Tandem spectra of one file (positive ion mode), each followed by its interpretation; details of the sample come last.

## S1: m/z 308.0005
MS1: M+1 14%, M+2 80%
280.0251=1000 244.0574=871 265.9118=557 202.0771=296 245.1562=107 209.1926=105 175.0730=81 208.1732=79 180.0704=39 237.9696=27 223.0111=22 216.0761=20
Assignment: Likely inorganic or metal-containing ion. This scan alone may not settle the call. tR 353 s. Energy setting: 35.

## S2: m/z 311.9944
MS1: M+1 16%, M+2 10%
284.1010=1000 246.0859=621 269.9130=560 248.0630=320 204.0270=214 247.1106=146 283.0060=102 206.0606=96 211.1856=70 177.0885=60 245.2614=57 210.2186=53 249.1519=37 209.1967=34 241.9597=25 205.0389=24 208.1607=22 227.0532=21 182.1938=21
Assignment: Likely inorganic or metal-containing ion. This scan alone may not settle the call. tR 354 s. Energy setting: 35.

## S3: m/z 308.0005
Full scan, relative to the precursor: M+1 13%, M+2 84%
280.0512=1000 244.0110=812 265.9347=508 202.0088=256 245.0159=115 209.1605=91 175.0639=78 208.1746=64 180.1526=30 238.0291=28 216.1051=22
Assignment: Likely inorganic or metal-containing ion. This scan alone may not settle the call. tR 356 s. Energy setting: 35.

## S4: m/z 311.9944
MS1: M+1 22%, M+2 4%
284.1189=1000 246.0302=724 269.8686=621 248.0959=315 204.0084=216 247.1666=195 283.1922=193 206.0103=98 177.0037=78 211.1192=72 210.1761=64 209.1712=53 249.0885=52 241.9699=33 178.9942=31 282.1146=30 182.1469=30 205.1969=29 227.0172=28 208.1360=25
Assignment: Likely inorganic or metal-containing ion. This scan alone may not settle the call. tR 357 s. Energy setting: 35.

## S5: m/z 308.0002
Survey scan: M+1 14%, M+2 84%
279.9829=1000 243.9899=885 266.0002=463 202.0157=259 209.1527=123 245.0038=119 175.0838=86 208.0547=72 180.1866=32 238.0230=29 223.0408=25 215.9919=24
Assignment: Likely inorganic or metal-containing ion. This scan alone may not settle the call. tR 358 s. Energy setting: 35.

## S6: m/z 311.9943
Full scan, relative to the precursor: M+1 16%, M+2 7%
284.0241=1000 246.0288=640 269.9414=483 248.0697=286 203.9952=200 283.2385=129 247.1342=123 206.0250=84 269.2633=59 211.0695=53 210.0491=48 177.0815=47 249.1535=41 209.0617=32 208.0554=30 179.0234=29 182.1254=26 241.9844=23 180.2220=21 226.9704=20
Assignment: Likely inorganic or metal-containing ion. This scan alone may not settle the call. tR 359 s. Energy setting: 35.

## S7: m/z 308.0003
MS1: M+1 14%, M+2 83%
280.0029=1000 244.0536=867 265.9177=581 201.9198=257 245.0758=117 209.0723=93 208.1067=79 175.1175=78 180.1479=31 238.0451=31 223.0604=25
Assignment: Likely inorganic or metal-containing ion. This scan alone may not settle the call. tR 359 s. Energy setting: 35.

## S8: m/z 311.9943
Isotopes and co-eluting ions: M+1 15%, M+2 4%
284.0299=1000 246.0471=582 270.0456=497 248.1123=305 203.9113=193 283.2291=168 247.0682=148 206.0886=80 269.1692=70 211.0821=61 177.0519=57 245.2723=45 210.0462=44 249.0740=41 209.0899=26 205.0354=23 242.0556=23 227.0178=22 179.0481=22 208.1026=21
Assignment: Likely inorganic or metal-containing ion. This scan alone may not settle the call. tR 360 s. Energy setting: 35.

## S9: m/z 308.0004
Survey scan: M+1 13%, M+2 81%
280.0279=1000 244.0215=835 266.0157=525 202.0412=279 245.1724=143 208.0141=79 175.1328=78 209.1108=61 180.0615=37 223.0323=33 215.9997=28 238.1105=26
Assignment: Likely inorganic or metal-containing ion. This scan alone may not settle the call. tR 361 s. Energy setting: 35.

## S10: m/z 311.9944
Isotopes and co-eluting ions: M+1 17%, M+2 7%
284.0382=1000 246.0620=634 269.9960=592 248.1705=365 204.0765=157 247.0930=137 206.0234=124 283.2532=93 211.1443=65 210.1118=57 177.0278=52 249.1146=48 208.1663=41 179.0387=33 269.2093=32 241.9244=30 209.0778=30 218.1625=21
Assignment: Likely inorganic or metal-containing ion. This scan alone may not settle the call. tR 362 s. Energy setting: 35.

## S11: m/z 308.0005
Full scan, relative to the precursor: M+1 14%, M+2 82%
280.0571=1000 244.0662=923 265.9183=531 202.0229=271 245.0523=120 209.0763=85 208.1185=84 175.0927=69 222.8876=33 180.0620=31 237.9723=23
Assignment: Likely inorganic or metal-containing ion. This scan alone may not settle the call. tR 363 s. Energy setting: 35.

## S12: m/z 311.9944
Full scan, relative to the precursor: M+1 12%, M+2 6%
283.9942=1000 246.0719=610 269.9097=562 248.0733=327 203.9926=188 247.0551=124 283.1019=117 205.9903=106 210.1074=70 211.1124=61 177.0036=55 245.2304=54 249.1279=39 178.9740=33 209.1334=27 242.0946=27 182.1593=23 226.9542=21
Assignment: Likely inorganic or metal-containing ion. This scan alone may not settle the call. tR 364 s. Energy setting: 35.

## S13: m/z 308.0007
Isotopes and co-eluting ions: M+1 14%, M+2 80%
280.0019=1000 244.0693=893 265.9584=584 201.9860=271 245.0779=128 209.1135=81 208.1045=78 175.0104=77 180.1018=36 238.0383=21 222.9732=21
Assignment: Likely inorganic or metal-containing ion. This scan alone may not settle the call. tR 365 s. Energy setting: 35.

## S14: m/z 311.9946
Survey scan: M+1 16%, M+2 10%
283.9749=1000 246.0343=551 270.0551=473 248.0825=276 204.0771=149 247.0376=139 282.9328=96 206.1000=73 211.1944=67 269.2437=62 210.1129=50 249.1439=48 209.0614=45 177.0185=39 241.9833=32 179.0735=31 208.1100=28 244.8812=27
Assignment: Likely inorganic or metal-containing ion. This scan alone may not settle the call. tR 366 s. Energy setting: 35.

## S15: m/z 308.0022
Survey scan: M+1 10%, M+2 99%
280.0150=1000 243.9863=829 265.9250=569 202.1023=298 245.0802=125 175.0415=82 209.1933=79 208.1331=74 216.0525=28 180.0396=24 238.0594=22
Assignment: Likely inorganic or metal-containing ion. This scan alone may not settle the call. tR 370 s. Energy setting: 35.

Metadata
Species named by the depositors: Brassica oleracea var. capitata
MS platform: LTQ-FT (Thermo Fisher Scientific)
This injection: organism: Brassica oleracea var. capitata; tissue: leaf; cultivar: K7-705
Study: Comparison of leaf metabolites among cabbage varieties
